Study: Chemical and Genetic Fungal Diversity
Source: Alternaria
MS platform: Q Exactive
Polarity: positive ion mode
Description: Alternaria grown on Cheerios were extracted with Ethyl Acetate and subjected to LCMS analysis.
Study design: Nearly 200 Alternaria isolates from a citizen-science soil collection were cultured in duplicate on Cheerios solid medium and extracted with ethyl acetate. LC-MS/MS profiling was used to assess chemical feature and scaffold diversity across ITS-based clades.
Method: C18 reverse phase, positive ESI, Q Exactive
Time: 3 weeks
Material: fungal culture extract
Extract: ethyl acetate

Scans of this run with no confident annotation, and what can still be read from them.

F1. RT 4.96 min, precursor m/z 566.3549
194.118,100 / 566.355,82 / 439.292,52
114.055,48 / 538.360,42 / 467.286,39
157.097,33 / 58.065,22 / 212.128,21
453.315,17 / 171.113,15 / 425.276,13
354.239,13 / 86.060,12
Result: [M+H]+ of C28H47N5O7; a weak lead is CCC1OC(=O)CCNC(=O)C(C)N(C)C(=O)C(C(C)C)N(C)C(=O)C(C(C)CC)NC(=O)C2CCCN2C1=O or something close to it. Confidence 0.52.
Peak assignments: m/z 58.065 C3H8N+ | m/z 86.060 C4H8NO+ | m/z 114.055 C5H8NO2+ | m/z 157.097 C7H13N2O2+ | m/z 171.113 C8H15N2O2+ | m/z 194.118 C11H16NO2+ | m/z 212.128 C11H18NO3+ | m/z 354.239 C18H32N3O4+ | m/z 425.276 C21H37N4O5+ | m/z 439.292 C22H39N4O5+ | m/z 467.286 C23H39N4O6+ (loss of C5H9NO) | m/z 538.360 C27H48N5O6+ (loss of CO) | m/z 566.355 C28H48N5O7+ precursor

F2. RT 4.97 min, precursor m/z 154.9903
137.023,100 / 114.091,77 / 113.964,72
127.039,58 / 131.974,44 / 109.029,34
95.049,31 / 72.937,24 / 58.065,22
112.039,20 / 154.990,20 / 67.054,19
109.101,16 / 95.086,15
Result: Likely iron adduct ion: FeC4H7N2O+. A better scan would help confirm this. Confidence 0.91.

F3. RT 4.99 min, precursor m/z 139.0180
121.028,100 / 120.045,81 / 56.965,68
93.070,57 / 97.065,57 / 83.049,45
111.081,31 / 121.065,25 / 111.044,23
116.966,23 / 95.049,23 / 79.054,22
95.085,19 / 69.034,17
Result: Likely calcium adduct ion: CaC4H7N2O+. A better scan would help confirm this. Confidence 0.77.

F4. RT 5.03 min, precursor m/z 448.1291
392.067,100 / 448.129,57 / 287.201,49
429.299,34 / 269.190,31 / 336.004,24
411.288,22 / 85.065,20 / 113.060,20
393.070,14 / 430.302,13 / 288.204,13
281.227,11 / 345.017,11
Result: Mass differences fit C4H8 to 392.067. By mass alone: 113.060 C6H9O2+, 85.065 C5H9O+.

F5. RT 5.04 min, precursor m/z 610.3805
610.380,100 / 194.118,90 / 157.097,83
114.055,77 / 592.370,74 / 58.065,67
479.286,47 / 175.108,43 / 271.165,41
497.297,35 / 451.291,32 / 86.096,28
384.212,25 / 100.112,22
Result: [M+H]+ of C30H51N5O8; a weak lead is Hydroxydestruxin B, CCC(C)C1NC(=O)C2CCCN2C(=O)C(CC(C)(C)O)OC(=O)CCNC(=O)C(C)N(C)C(=O)C(C(C)C)N(C)C1=O or something close to it. Likely class: Peptidomimetics. Confidence 0.51.
Peak assignments: m/z 58.065 C3H8N+ | m/z 86.096 C5H12N+ | m/z 100.112 C6H14N+ | m/z 114.055 C5H8NO2+ | m/z 157.097 C7H13N2O2+ | m/z 175.108 C7H15N2O3+ | m/z 194.118 C11H16NO2+ | m/z 271.165 C13H23N2O4+ | m/z 384.212 C18H30N3O6+ | m/z 451.291 C23H39N4O5+ | m/z 479.286 C24H39N4O6+ | m/z 497.297 C24H41N4O7+ | m/z 592.370 C30H50N5O7+ (loss of H2O) | m/z 610.380 C30H52N5O8+ precursor

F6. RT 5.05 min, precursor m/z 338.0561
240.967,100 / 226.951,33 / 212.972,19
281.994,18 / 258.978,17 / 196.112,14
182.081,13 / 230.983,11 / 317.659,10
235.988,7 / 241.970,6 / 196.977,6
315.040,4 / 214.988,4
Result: Likely inorganic or metal-containing ion. Confidence 0.80.

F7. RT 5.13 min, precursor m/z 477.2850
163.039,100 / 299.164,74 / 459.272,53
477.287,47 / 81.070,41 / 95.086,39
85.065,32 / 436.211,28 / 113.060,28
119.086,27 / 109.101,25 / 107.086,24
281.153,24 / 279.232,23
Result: Best ion formula, uncertain: C27H41O7+. Confidence 0.69.
Peak assignments: m/z 81.070 C6H9+ | m/z 85.065 C5H9O+ | m/z 95.086 C7H11+ | m/z 107.086 C8H11+ | m/z 109.101 C8H13+ | m/z 113.060 C6H9O2+ | m/z 119.086 C9H11+ | m/z 163.039 C9H7O3+ | m/z 279.232 C18H31O2+ | m/z 299.164 C19H23O3+ | m/z 477.287 C27H41O7+ precursor

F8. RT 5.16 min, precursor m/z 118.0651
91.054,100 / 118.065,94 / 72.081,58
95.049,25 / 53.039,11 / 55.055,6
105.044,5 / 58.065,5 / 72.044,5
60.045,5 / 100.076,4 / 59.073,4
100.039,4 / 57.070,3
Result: Best ion formula, uncertain: C8H8N+. Likely class: Benzene and substituted derivatives. Confidence 0.75.
Peak assignments: m/z 53.039 C4H5+ (loss of C4H3N) | m/z 91.054 C7H7+ (loss of HCN) | m/z 118.065 C8H8N+ precursor

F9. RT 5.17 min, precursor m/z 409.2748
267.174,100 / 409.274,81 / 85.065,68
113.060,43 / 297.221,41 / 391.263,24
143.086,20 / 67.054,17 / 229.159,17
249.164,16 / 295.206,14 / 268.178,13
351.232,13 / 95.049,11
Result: Best ion formula, uncertain: C27H37O3+. Confidence 0.55.
Peak assignments: m/z 67.054 C5H7+ | m/z 85.065 C5H9O+ | m/z 95.049 C6H7O+ | m/z 113.060 C6H9O2+ | m/z 143.086 C11H11+ | m/z 229.159 C16H21O+ | m/z 249.164 C19H21+ | m/z 267.174 C19H23O+ | m/z 295.206 C21H27O+ | m/z 297.221 C21H29O+ | m/z 351.232 C24H31O2+ (loss of C3H6O) | m/z 391.263 C27H35O2+ (loss of H2O) | m/z 409.274 C27H37O3+ precursor

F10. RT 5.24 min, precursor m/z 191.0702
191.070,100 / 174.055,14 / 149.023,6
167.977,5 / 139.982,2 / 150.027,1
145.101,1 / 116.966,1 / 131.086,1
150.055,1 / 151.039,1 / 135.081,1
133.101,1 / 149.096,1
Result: Likely calcium adduct ion: CaC5H15N2O3+. Confidence 0.74.

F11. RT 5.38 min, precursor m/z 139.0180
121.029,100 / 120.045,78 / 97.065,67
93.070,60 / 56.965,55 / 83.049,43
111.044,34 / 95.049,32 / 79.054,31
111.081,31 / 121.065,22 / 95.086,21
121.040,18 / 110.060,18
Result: Likely calcium adduct ion: CaC4H7N2O+. A better scan would help confirm this. Confidence 0.77.

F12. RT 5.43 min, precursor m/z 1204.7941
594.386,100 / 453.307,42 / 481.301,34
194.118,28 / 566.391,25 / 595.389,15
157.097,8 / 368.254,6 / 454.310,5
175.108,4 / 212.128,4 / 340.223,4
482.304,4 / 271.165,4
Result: Best ion formula, uncertain: C60H106N11O14+. Another ion of the same compound would help confirm this. Some main peaks are unassigned, so the spectrum may be mixed.

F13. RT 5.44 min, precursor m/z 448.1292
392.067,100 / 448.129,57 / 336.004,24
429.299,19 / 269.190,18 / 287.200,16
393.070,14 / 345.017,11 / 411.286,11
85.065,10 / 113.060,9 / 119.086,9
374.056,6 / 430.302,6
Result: Likely metal adduct ion. Confidence 0.50.

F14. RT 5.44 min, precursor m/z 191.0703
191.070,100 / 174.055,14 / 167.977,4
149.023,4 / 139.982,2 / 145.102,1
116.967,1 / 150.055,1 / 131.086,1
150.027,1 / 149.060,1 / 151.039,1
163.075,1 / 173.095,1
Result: Composition C11H11O3+; not identified further. May be an in-source fragment.

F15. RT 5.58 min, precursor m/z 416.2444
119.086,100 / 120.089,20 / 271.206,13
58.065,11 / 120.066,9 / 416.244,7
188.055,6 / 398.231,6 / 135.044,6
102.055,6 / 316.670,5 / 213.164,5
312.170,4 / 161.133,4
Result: Ion C24H34NO5+, likely [M+H]+ of C24H33NO5; structure open. Confidence 0.88.
Peak assignments: m/z 58.065 C3H8N+ | m/z 102.055 C4H8NO2+ | m/z 119.086 C9H11+ | m/z 120.066 C4H10NO3+ | m/z 135.044 C8H7O2+ | m/z 161.133 C12H17+ | m/z 188.055 C7H10NO5+ | m/z 213.164 C16H21+ | m/z 271.206 C19H27O+ | m/z 416.244 C24H34NO5+ precursor

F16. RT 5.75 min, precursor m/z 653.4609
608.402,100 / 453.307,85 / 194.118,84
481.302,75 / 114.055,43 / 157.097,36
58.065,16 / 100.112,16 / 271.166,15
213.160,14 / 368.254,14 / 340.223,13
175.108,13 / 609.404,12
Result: Best ion formula, uncertain: C33H61N6O7+. Confidence 0.55.
Peak assignments: m/z 58.065 C3H8N+ | m/z 100.112 C6H14N+ | m/z 114.055 C5H8NO2+ | m/z 157.097 C7H13N2O2+ | m/z 175.108 C7H15N2O3+ | m/z 194.118 C11H16NO2+ | m/z 213.160 C11H21N2O2+ | m/z 271.166 C13H23N2O4+ | m/z 340.223 C17H30N3O4+ | m/z 368.254 C19H34N3O4+ | m/z 453.307 C23H41N4O5+ | m/z 481.302 C24H41N4O6+ | m/z 608.402 C31H54N5O7+ (loss of C2H7N)

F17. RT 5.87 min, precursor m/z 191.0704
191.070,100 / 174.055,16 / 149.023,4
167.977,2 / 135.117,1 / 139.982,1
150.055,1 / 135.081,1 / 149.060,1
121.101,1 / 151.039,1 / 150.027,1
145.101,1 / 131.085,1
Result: Composition C11H11O3+; not identified further. May be an in-source fragment.

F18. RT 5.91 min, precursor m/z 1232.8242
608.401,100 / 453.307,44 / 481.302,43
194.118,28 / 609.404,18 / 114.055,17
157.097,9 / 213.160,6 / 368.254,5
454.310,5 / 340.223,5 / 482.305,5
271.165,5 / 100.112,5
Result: Ion C62H110N11O14+, likely [2M+NH4]+ of C31H53N5O7; structure open. Likely class: Peptidomimetics. Another ion of the same compound would help confirm this. Confidence 0.92.
Peak assignments: m/z 100.112 C6H14N+ | m/z 114.055 C5H8NO2+ | m/z 157.097 C7H13N2O2+ | m/z 194.118 C11H16NO2+ | m/z 213.160 C11H21N2O2+ | m/z 271.165 C13H23N2O4+ | m/z 340.223 C17H30N3O4+ | m/z 368.254 C19H34N3O4+

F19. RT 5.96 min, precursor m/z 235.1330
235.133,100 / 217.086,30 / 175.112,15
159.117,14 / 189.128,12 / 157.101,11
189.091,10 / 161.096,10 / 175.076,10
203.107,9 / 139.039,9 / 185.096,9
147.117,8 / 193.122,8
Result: Ion C14H19O3+, likely [M+H]+ of C14H18O3; structure open. Confidence 0.89.
Possible structures for C14H18O3 [M+H]+ (probability): Phomenin B, CC=C(C)C=C(C)c1cc(OC)c(C)c(=O)o1 0.28 | CC=C(C)C=C(C)c1oc(=O)cc(OC)c1C 0.14 | CCC=C(C)C=Cc1cc(OC)c(C)c(=O)o1 0.04 | none of these 0.54
Peak assignments: m/z 139.039 C7H7O3+ (loss of C7H12) | m/z 147.117 C11H15+ (loss of C3H4O3) | m/z 157.101 C12H13+ (loss of C2H6O3) | m/z 159.117 C12H15+ (loss of C2H4O3) | m/z 161.096 C11H13O+ (loss of C3H6O2) | m/z 175.076 C11H11O2+ (loss of C3H8O) | m/z 175.112 C12H15O+ (loss of C2H4O2) | m/z 185.096 C13H13O+ (loss of CH6O2) | m/z 189.091 C12H13O2+ (loss of C2H6O) | m/z 189.128 C13H17O+ (loss of CH2O2) | m/z 193.122 C12H17O2+ (loss of C2H2O) | m/z 203.107 C13H15O2+ (loss of CH4O) | m/z 235.133 C14H19O3+ precursor

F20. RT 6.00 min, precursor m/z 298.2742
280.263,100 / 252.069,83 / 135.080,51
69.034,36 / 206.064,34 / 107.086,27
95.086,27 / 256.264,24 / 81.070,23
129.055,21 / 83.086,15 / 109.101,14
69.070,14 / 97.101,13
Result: Ion C18H36NO2+, likely [M+H]+ of C18H35NO2; structure open. Confidence 0.77.
Peak assignments: m/z 69.034 C4H5O+ | m/z 69.070 C5H9+ | m/z 81.070 C6H9+ | m/z 83.086 C6H11+ | m/z 95.086 C7H11+ | m/z 97.101 C7H13+ | m/z 107.086 C8H11+ | m/z 109.101 C8H13+ | m/z 135.080 C9H11O+ | m/z 256.264 C16H34NO+ (loss of C2H2O) | m/z 280.263 C18H34NO+ (loss of H2O)

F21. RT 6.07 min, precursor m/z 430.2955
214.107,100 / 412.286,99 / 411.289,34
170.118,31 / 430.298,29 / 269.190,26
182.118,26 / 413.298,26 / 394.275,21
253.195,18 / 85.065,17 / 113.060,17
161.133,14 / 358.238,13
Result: Tentatively CCC(C)c1c(O)c(C(=O)C2C3C(C)CC(C)CC3C=CC2C2(C)OC2C)c(O)n1C (C26H39NO4, [M+H]+). Confidence 0.55.
Possible structures for C26H39NO4 [M+H]+ (probability): CCC(C)c1c(O)c(C(=O)C2C3C(C)CC(C)CC3C=CC2C2(C)OC2C)c(O)n1C 0.55 | C=C(C(C)O)C1C=CC2CC(C)CC(C)C2C1C(O)=C1C(=O)C(C(C)CC)N(C)C1=O 0.06 | CC1=CC2CC(C)CC(C)C2C(C(=O)C2=C(O)C(C(C)C)N(C)C2=O)C1C1(C)OC1C 0.05 | CC(C)CC1C(=O)C(=C(O)C2C3C(C)CC(C)CC3C=CC2C2(C)OC2C)C(=O)N1C 0.03 | none of these 0.31
Peak assignments: m/z 85.065 C5H9O+ | m/z 113.060 C6H9O2+ | m/z 161.133 C12H17+ | m/z 170.118 C9H16NO2+ | m/z 182.118 C10H16NO2+ | m/z 214.107 C10H16NO4+ | m/z 253.195 C19H25+ | m/z 269.190 C19H25O+ | m/z 358.238 C22H32NO3+ (loss of C4H8O) | m/z 394.275 C26H36NO2+ (loss of 2 H2O) | m/z 412.286 C26H38NO3+ (loss of H2O) | m/z 430.298 C26H40NO4+ precursor

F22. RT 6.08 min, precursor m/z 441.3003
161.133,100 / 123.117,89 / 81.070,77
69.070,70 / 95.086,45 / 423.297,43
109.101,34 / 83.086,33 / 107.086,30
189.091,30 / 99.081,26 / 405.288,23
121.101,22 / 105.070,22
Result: Tentative formulas, best first: C28H41O4+ (87% of fragment height). If C28H41O4+: peaks explained: 189.091 C12H13O2+, 161.133 C12H17+, 123.117 C9H15+, 121.101 C9H13+, 109.101 C8H13+, 107.086 C8H11+, 105.070 C8H9+, 99.081 C6H11O+, 95.086 C7H11+, 83.086 C6H11+, 81.070 C6H9+, 69.070 C5H9+. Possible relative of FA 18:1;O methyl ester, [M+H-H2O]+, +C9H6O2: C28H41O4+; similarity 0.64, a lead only.

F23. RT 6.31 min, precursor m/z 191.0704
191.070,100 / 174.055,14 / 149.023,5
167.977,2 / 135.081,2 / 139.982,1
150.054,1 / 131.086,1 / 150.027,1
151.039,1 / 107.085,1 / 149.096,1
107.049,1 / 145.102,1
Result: Composition C11H11O3+; not identified further. May be an in-source fragment.

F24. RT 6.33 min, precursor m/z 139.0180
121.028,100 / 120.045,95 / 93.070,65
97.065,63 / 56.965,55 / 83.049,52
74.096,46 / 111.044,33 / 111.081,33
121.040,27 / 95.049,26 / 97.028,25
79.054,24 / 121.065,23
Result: Likely calcium adduct ion: CaC4H7N2O+. A better scan would help confirm this. Confidence 0.77.

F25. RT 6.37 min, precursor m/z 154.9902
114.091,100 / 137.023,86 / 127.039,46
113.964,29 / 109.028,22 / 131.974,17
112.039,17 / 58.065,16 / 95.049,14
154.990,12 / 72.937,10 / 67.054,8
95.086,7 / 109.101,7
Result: Likely iron adduct ion: FeC4H7N2O+. A better scan would help confirm this. Confidence 0.91.

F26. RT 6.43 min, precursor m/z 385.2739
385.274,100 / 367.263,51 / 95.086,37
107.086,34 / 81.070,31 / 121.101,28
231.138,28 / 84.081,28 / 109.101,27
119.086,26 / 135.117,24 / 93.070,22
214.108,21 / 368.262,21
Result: Mass differences fit H2O to 367.263. By mass alone: 135.117 C10H15+, 121.101 C9H13+, 119.086 C9H11+, 109.101 C8H13+, 107.086 C8H11+, 95.086 C7H11+, 93.070 C7H9+, 84.081 C5H10N+, 81.070 C6H9+. Often a marker: 84.081 (lysine or pipecolate immonium); isomers are possible.

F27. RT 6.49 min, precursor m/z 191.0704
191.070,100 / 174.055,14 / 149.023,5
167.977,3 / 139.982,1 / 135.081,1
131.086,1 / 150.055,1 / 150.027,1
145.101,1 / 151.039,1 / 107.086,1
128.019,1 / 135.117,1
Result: Composition C11H11O3+; not identified further. May be an in-source fragment.

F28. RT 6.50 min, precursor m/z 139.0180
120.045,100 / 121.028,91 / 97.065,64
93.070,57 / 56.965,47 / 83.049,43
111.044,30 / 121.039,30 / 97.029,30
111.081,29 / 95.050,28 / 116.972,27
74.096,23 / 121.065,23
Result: Likely calcium adduct ion: CaC4H7N2O+. A better scan would help confirm this. Confidence 0.77.

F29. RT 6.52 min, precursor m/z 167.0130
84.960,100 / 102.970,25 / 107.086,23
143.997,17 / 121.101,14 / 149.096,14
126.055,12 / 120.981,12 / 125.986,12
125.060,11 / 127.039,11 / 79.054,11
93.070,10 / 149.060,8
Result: Likely calcium adduct ion: CaC5H7N2O2+. Confidence 0.54.
